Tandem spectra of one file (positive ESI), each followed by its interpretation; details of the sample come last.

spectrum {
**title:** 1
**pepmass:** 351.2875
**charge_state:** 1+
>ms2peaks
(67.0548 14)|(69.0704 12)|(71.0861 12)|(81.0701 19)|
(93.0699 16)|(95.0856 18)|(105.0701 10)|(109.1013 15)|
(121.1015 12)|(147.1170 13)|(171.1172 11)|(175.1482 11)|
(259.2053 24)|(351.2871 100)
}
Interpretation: Small ions: 147.1170 C11H15+, 121.1015 C9H13+, 109.1013 C8H13+, 105.0701 C8H9+, 95.0856 C7H11+, 93.0699 C7H9+, 81.0701 C6H9+, 71.0861 C5H11+, 69.0704 C5H9+, 67.0548 C5H7+. No confident formula. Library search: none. Retention time: 6.7 min.

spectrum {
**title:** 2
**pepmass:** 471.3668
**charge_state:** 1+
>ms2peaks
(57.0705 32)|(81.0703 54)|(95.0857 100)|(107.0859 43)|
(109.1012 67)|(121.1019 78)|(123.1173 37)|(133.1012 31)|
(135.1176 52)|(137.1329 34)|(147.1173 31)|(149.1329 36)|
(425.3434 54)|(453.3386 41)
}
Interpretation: Small ions: 149.1329 C11H17+, 147.1173 C11H15+, 137.1329 C10H17+, 135.1176 C10H15+, 133.1012 C10H13+, 123.1173 C9H15+, 121.1019 C9H13+, 109.1012 C8H13+, 107.0859 C8H11+, 95.0857 C7H11+, 81.0703 C6H9+, 57.0705 C4H9+. Tentative formulas, best first: C27H51O6+ (85% of fragment height). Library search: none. Retention time: 6.8 min.

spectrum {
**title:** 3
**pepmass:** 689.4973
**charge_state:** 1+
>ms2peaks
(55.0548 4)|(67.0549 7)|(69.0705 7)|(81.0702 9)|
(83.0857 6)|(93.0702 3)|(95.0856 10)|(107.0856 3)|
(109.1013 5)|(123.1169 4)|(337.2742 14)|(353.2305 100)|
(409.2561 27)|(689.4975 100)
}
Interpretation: Tentative composition C39H70NaO8+. This spectrum alone may not be enough to confirm it. (p = 0.53). Retention time: 6.8 min.
Annotated peaks: m/z 67.0549 C5H7+ | m/z 69.0705 C5H9+ | m/z 81.0702 C6H9+ | m/z 83.0857 C6H11+ | m/z 95.0856 C7H11+ | m/z 109.1013 C8H13+ | m/z 337.2742 C21H37O3+ | m/z 353.2305 C18H34NaO5+ | m/z 409.2561 C21H38NaO6+ | m/z 689.4975 C39H70NaO8+ (precursor)

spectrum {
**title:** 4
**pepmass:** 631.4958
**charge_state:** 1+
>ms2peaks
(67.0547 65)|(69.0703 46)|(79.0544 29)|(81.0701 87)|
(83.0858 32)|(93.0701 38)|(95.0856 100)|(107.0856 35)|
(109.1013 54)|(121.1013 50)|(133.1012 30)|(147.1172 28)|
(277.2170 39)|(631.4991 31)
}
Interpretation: Tentative composition C39H67O6+. Retention time: 6.8 min.
Annotated peaks: m/z 67.0547 C5H7+ | m/z 69.0703 C5H9+ | m/z 79.0544 C6H7+ | m/z 81.0701 C6H9+ | m/z 83.0858 C6H11+ | m/z 93.0701 C7H9+ | m/z 95.0856 C7H11+ | m/z 107.0856 C8H11+ | m/z 109.1013 C8H13+ | m/z 121.1013 C9H13+ | m/z 133.1012 C10H13+ | m/z 147.1172 C11H15+ | m/z 277.2170 C18H29O2+ | m/z 631.4991 C39H67O6+ (precursor)

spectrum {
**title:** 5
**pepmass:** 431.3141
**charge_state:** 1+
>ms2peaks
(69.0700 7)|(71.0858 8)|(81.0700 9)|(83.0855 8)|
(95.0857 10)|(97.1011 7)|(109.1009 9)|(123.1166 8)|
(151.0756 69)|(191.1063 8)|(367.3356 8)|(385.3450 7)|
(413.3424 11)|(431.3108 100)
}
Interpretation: Small ions: 123.1166 C9H15+, 109.1009 C8H13+, 97.1011 C7H13+, 95.0857 C7H11+, 83.0855 C6H11+, 81.0700 C6H9+, 71.0858 C5H11+, 69.0700 C5H9+. Tentative formulas, best first: C27H43O4+ (86% of fragment height). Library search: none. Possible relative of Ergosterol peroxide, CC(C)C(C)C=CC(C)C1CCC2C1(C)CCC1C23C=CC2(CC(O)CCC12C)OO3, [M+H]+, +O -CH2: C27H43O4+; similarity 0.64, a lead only. Retention time: 6.9 min.

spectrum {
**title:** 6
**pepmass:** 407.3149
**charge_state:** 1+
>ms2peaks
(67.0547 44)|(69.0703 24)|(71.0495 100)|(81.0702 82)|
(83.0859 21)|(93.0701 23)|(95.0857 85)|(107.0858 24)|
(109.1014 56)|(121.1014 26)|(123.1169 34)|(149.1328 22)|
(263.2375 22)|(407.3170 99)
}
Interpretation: Tentative composition C25H43O4+. Retention time: 6.9 min.
Annotated peaks: m/z 67.0547 C5H7+ | m/z 69.0703 C5H9+ | m/z 71.0495 C4H7O+ | m/z 81.0702 C6H9+ | m/z 83.0859 C6H11+ | m/z 93.0701 C7H9+ | m/z 95.0857 C7H11+ | m/z 107.0858 C8H11+ | m/z 109.1014 C8H13+ | m/z 121.1014 C9H13+ | m/z 123.1169 C9H15+ | m/z 149.1328 C11H17+ | m/z 263.2375 C18H31O+ loss of C7H12O3 | m/z 407.3170 C25H43O4+ (precursor)

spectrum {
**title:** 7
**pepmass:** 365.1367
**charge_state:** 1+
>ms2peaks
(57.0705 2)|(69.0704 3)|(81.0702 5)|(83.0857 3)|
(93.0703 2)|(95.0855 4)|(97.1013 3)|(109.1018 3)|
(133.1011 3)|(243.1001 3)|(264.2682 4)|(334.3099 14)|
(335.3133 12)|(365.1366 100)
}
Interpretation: Small ions: 133.1011 C10H13+, 109.1018 C8H13+, 97.1013 C7H13+, 95.0855 C7H11+, 93.0703 C7H9+, 83.0857 C6H11+, 81.0702 C6H9+, 69.0704 C5H9+, 57.0705 C4H9+. No confident formula. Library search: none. Retention time: 6.9 min.

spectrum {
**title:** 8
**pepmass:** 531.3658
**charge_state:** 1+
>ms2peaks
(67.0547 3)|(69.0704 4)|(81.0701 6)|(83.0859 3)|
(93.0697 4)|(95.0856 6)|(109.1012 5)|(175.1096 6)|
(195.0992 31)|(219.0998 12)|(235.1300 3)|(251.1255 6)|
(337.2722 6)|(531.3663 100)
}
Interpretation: Tentative composition C30H52NaO6+. Retention time: 6.9 min.
Annotated peaks: m/z 67.0547 C5H7+ | m/z 69.0704 C5H9+ | m/z 81.0701 C6H9+ | m/z 83.0859 C6H11+ | m/z 93.0697 C7H9+ | m/z 95.0856 C7H11+ | m/z 109.1012 C8H13+ | m/z 175.1096 C10H16NaO+ | m/z 195.0992 C9H16NaO3+ | m/z 219.0998 C11H16NaO3+ | m/z 235.1300 C12H20NaO3+ | m/z 251.1255 C12H20NaO4+ | m/z 337.2722 C19H38NaO3+ loss of C11H14O3 | m/z 531.3663 C30H52NaO6+ (precursor)

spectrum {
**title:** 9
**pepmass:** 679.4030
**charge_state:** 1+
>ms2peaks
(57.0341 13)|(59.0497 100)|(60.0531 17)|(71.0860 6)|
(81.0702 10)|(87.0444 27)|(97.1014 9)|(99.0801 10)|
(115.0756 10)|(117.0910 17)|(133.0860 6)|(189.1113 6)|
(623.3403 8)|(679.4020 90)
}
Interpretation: Small ions: 133.0860 C6H13O3+, 117.0910 C6H13O2+, 115.0756 C6H11O2+, 97.1014 C7H13+, 87.0444 C4H7O2+, 81.0702 C6H9+, 71.0860 C5H11+, 59.0497 C3H7O+, 57.0341 C3H5O+. Tentative formulas, best first: C35H60NaO11+ (74% of fragment height). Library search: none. Retention time: 6.9 min.

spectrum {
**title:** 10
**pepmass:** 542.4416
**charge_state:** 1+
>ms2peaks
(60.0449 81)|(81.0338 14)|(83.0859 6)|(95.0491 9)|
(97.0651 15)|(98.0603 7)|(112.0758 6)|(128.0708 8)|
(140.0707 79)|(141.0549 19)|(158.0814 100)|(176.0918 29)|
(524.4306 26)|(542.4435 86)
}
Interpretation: Tentative composition C31H60NO6+. This scan alone may not settle the call. (p = 0.76). Retention time: 7.0 min.
Annotated peaks: m/z 60.0449 C2H6NO+ | m/z 81.0338 C5H5O+ | m/z 83.0859 C6H11+ | m/z 95.0491 C6H7O+ | m/z 97.0651 C6H9O+ | m/z 98.0603 C5H8NO+ | m/z 112.0758 C6H10NO+ | m/z 128.0708 C6H10NO2+ | m/z 140.0707 C7H10NO2+ | m/z 141.0549 C7H9O3+ | m/z 158.0814 C7H12NO3+ | m/z 176.0918 C7H14NO4+ | m/z 524.4306 C31H58NO5+ loss of H2O | m/z 542.4435 C31H60NO6+ (precursor)

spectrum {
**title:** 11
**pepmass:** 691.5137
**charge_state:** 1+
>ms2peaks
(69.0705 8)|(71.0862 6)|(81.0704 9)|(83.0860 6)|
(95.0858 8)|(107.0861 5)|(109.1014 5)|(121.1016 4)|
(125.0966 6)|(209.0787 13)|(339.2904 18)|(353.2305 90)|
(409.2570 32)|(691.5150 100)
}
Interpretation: Small ions: 125.0966 C8H13O+, 109.1014 C8H13+, 107.0861 C8H11+, 95.0858 C7H11+, 83.0860 C6H11+, 81.0704 C6H9+, 71.0862 C5H11+, 69.0705 C5H9+. Tentative formulas, best first: C39H72NaO8+ (81% of fragment height). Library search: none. Retention time: 7.1 min.

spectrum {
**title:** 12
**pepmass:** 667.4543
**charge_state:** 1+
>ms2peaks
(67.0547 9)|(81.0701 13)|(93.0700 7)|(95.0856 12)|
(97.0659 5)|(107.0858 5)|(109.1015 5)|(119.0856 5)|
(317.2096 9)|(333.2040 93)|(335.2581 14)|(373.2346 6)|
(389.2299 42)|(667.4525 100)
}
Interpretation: Small ions: 119.0856 C9H11+, 109.1015 C8H13+, 107.0858 C8H11+, 95.0856 C7H11+, 93.0700 C7H9+, 81.0701 C6H9+, 67.0547 C5H7+. Tentative formulas, best first: C39H64NaO7+ (86% of fragment height). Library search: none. Retention time: 7.1 min.

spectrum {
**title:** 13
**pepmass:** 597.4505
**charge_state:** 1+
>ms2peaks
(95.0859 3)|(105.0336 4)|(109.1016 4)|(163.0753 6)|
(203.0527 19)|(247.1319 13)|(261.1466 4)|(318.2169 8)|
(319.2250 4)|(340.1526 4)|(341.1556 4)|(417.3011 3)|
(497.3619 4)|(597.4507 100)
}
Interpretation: Small ions: 109.1016 C8H13+, 95.0859 C7H11+. No confident formula. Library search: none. Retention time: 7.1 min.

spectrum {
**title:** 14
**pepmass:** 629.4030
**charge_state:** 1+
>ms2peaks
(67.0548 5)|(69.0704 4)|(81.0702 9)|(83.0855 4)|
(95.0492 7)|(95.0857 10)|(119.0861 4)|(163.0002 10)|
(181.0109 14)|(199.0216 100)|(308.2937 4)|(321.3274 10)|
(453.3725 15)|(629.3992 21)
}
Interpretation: Likely formula C35H58O8 ([M+Na]+, ion C35H58NaO8+). (p = 0.90). Retention time: 7.2 min.
Candidates for C35H58O8 [M+Na]+, with the chance of each: Cc1c(C)c2c(c(C)c1OC1OC(C(=O)O)C(O)C(O)C1O)CCC(C)(CCCC(C)CCCC(C)CCCC(C)C)O2 (in silico): 0.14 | none of these: 0.86
Annotated peaks: m/z 67.0548 C5H7+ | m/z 81.0702 C6H9+ | m/z 95.0492 C6H7O+ | m/z 95.0857 C7H11+ | m/z 163.0002 C6H4NaO4+ | m/z 181.0109 C6H6NaO5+ | m/z 199.0216 C6H8NaO6+ | m/z 629.3992 C35H58NaO8+ (precursor)

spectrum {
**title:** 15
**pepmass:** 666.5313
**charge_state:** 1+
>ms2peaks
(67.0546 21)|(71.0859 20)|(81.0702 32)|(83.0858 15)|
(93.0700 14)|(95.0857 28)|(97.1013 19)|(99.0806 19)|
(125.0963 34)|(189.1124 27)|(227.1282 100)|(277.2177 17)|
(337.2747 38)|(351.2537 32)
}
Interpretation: Tentative formulas, best first: C39H72NO7+ (100% of fragment height). If C39H72NO7+: assigned ions: 351.2537 C21H35O4+, 337.2747 C21H37O3+, 277.2177 C18H29O2+, 227.1282 C12H19O4+, 189.1124 C9H17O4+, 125.0963 C8H13O+, 99.0806 C6H11O+, 97.1013 C7H13+, 95.0857 C7H11+, 93.0700 C7H9+, 83.0858 C6H11+, 81.0702 C6H9+, 71.0859 C5H11+, 67.0546 C5H7+. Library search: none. Retention time: 7.2 min.

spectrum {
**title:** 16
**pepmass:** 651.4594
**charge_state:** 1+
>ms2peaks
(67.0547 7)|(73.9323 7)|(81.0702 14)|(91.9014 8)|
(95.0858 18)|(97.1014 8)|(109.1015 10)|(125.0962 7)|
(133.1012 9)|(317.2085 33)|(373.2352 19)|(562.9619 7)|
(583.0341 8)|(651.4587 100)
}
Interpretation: Small ions: 133.1012 C10H13+, 125.0962 C8H13O+, 109.1015 C8H13+, 97.1014 C7H13+, 95.0858 C7H11+, 81.0702 C6H9+, 67.0547 C5H7+. Tentative formulas, best first: C36H63N2O8+ (73% of fragment height). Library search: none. Retention time: 7.3 min.

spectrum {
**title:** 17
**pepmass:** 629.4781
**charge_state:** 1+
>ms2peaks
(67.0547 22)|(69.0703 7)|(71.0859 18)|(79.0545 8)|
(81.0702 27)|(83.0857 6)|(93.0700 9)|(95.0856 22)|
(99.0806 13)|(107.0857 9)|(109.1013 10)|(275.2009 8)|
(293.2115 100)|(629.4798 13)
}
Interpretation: Tentative composition C39H65O6+. This ion alone may not settle the call. (p = 0.63). Retention time: 7.4 min.
Annotated peaks: m/z 67.0547 C5H7+ | m/z 69.0703 C5H9+ | m/z 71.0859 C5H11+ | m/z 79.0545 C6H7+ | m/z 81.0702 C6H9+ | m/z 83.0857 C6H11+ | m/z 93.0700 C7H9+ | m/z 95.0856 C7H11+ | m/z 99.0806 C6H11O+ | m/z 107.0857 C8H11+ | m/z 109.1013 C8H13+ | m/z 275.2009 C18H27O2+ | m/z 293.2115 C18H29O3+ | m/z 629.4798 C39H65O6+ (precursor)

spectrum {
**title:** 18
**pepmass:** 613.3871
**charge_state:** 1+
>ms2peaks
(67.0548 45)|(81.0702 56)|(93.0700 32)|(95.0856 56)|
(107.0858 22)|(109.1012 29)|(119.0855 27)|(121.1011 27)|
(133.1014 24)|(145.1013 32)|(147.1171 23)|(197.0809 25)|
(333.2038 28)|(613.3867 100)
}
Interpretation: Small ions: 147.1171 C11H15+, 145.1013 C11H13+, 133.1014 C10H13+, 121.1011 C9H13+, 119.0855 C9H11+, 109.1012 C8H13+, 107.0858 C8H11+, 95.0856 C7H11+, 93.0700 C7H9+, 81.0702 C6H9+, 67.0548 C5H7+. Tentative formulas, best first: C40H53O5+ (95% of fragment height). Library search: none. Retention time: 7.4 min.

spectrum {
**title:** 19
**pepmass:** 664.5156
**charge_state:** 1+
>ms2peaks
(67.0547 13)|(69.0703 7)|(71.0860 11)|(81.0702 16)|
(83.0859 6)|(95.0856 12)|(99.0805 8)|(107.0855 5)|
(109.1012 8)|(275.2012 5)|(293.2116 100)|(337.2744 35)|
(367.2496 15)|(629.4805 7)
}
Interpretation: Tentative formulas, best first: C39H70NO7+ (100% of fragment height). Top candidate: [M+H]+ of C39H69NO7. If C39H70NO7+: main product ions: 629.4805 C39H65O6+, 367.2496 C21H35O5+, 337.2744 C21H37O3+, 293.2116 C18H29O3+, 275.2012 C18H27O2+, 109.1012 C8H13+, 107.0855 C8H11+, 99.0805 C6H11O+, 95.0856 C7H11+, 83.0859 C6H11+, 81.0702 C6H9+, 71.0860 C5H11+, 69.0703 C5H9+, 67.0547 C5H7+. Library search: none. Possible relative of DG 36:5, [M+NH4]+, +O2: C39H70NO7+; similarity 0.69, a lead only. Retention time: 7.5 min.

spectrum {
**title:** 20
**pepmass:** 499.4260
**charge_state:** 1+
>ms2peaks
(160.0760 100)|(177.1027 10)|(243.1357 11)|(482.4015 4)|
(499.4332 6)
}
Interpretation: Tentatively N-behenoyl-5-hydroxytryptamide, CCCCCCCCCCCCCCCCCCCCCC(=O)NCCc1c[nH]c2ccc(O)cc12 or a related isomer (C32H54N2O2, [M+H]+). Likely class: Indoles and derivatives. (p = 0.52). Retention time: 7.5 min.
Candidates for C32H54N2O2 [M+H]+, with the chance of each: N-behenoyl-5-hydroxytryptamide, CCCCCCCCCCCCCCCCCCCCCC(=O)NCCc1c[nH]c2ccc(O)cc12: 0.52 | none of these: 0.48
Annotated peaks: m/z 160.0760 C10H10NO+ | m/z 177.1027 C10H13N2O+ | m/z 482.4015 C32H52NO2+ loss of NH3

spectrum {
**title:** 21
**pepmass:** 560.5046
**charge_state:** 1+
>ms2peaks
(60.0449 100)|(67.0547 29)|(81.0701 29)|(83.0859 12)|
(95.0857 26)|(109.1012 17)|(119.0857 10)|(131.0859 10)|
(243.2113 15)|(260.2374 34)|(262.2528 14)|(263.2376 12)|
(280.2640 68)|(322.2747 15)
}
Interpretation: A weak lead: Cer 36:3;O3, C36H67NO4, [M+H-H2O]+. (p = 0.74). Retention time: 7.5 min.
Annotated peaks: m/z 60.0449 C2H6NO+ | m/z 67.0547 C5H7+ | m/z 81.0701 C6H9+ | m/z 83.0859 C6H11+ | m/z 95.0857 C7H11+ | m/z 109.1012 C8H13+ | m/z 119.0857 C9H11+ | m/z 131.0859 C10H11+ | m/z 243.2113 C18H27+ | m/z 260.2374 C18H30N+ | m/z 262.2528 C18H32N+ | m/z 263.2376 C18H31O+ | m/z 280.2640 C18H34NO+ | m/z 322.2747 C20H36NO2+

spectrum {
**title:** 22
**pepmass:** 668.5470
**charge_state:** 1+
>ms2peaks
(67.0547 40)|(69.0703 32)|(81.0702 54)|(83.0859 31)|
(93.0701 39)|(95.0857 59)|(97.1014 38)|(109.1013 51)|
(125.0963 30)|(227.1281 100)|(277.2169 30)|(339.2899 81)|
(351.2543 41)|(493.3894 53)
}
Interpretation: Tentative composition C39H74NO7+. Retention time: 7.5 min.
Annotated peaks: m/z 67.0547 C5H7+ | m/z 69.0703 C5H9+ | m/z 81.0702 C6H9+ | m/z 83.0859 C6H11+ | m/z 93.0701 C7H9+ | m/z 95.0857 C7H11+ | m/z 97.1014 C7H13+ | m/z 109.1013 C8H13+ | m/z 125.0963 C8H13O+ | m/z 227.1281 C12H19O4+ | m/z 277.2169 C18H29O2+ | m/z 339.2899 C21H39O3+ | m/z 351.2543 C21H35O4+ | m/z 493.3894 C30H53O5+ loss of C9H21NO2

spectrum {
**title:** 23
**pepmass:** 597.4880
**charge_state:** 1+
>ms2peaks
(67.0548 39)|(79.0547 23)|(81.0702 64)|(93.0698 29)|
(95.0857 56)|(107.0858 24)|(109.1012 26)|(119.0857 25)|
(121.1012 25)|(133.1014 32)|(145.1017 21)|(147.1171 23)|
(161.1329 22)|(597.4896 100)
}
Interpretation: Tentative composition C39H65O4+. Retention time: 7.6 min.
Annotated peaks: m/z 67.0548 C5H7+ | m/z 79.0547 C6H7+ | m/z 81.0702 C6H9+ | m/z 93.0698 C7H9+ | m/z 95.0857 C7H11+ | m/z 107.0858 C8H11+ | m/z 109.1012 C8H13+ | m/z 119.0857 C9H11+ | m/z 121.1012 C9H13+ | m/z 133.1014 C10H13+ | m/z 145.1017 C11H13+ | m/z 147.1171 C11H15+ | m/z 161.1329 C12H17+ | m/z 597.4896 C39H65O4+ (precursor)

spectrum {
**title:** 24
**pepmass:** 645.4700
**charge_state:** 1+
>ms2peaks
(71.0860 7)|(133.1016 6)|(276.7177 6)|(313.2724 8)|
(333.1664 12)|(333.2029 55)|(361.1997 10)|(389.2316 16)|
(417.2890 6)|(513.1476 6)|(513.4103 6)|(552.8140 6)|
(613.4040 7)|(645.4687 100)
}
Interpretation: Small ions: 133.1016 C10H13+, 71.0860 C5H11+. No confident formula. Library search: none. Retention time: 7.6 min.

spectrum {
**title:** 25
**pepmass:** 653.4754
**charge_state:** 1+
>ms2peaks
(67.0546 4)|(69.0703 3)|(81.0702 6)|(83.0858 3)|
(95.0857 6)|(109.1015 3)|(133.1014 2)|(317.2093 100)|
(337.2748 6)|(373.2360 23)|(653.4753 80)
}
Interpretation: Likely formula C39H66O6 ([M+Na]+, ion C39H66NaO6+). (p = 0.75). Retention time: 7.7 min.
Annotated peaks: m/z 81.0702 C6H9+ | m/z 95.0857 C7H11+ | m/z 317.2093 C18H30NaO3+ | m/z 337.2748 C21H37O3+ | m/z 373.2360 C21H34NaO4+ | m/z 653.4753 C39H66NaO6+ (precursor)

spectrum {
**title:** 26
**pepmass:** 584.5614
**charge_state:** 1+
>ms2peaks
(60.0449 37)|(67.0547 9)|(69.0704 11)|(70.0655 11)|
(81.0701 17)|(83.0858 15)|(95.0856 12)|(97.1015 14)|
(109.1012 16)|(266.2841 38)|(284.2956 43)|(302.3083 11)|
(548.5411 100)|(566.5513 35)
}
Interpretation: Likely formula C36H73NO4 ([M+H]+, ion C36H74NO4+). Likely class: Sphingolipids. (p = 0.94). Retention time: 7.8 min.
Annotated peaks: m/z 60.0449 C2H6NO+ | m/z 67.0547 C5H7+ | m/z 69.0704 C5H9+ | m/z 70.0655 C4H8N+ | m/z 81.0701 C6H9+ | m/z 83.0858 C6H11+ | m/z 95.0856 C7H11+ | m/z 97.1015 C7H13+ | m/z 109.1012 C8H13+ | m/z 266.2841 C18H36N+ | m/z 284.2956 C18H38NO+ | m/z 548.5411 C36H70NO2+ loss of 2 H2O | m/z 566.5513 C36H72NO3+ loss of H2O

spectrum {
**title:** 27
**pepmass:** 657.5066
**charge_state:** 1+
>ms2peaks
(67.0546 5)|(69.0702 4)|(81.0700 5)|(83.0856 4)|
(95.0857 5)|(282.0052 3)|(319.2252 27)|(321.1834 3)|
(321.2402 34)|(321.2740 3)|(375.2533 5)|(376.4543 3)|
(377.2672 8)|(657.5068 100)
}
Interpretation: Likely formula C39H70O6 ([M+Na]+, ion C39H70NaO6+). (p = 0.87). Retention time: 8.0 min.
Annotated peaks: m/z 67.0546 C5H7+ | m/z 69.0702 C5H9+ | m/z 81.0700 C6H9+ | m/z 83.0856 C6H11+ | m/z 95.0857 C7H11+ | m/z 319.2252 C18H32NaO3+ | m/z 321.2402 C18H34NaO3+ | m/z 375.2533 C23H35O4+ | m/z 377.2672 C21H38NaO4+ | m/z 657.5068 C39H70NaO6+ (precursor)

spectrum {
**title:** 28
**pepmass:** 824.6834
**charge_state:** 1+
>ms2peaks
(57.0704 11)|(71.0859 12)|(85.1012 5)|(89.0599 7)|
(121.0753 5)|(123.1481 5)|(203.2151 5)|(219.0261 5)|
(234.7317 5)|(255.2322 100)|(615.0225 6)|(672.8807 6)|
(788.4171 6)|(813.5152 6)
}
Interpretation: Small ions: 89.0599 C4H9O2+, 85.1012 C6H13+, 71.0859 C5H11+, 57.0704 C4H9+. No confident formula. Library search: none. Retention time: 8.1 min.

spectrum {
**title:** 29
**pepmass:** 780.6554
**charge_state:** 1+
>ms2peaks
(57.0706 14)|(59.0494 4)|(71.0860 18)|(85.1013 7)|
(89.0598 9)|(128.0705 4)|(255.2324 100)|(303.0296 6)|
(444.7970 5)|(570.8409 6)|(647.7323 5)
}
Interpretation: Small ions: 89.0598 C4H9O2+, 85.1013 C6H13+, 71.0860 C5H11+, 57.0706 C4H9+. No confident formula. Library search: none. Retention time: 8.1 min.

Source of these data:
Species: Homo sapiens
MS platform: Q Exactive
Study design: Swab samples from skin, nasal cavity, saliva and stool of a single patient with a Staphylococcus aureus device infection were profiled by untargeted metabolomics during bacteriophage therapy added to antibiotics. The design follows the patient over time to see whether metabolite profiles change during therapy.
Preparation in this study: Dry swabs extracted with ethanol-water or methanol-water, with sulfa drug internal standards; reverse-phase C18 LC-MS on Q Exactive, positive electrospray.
Time: day 24
Clinical group: Staphylococcus aureus device infection
Treatment: bacteriophage therapy with antibiotics
Material: feces swab
Method: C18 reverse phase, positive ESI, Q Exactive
Extract: ethanol-water (9:1)
Study: Bacteriophage
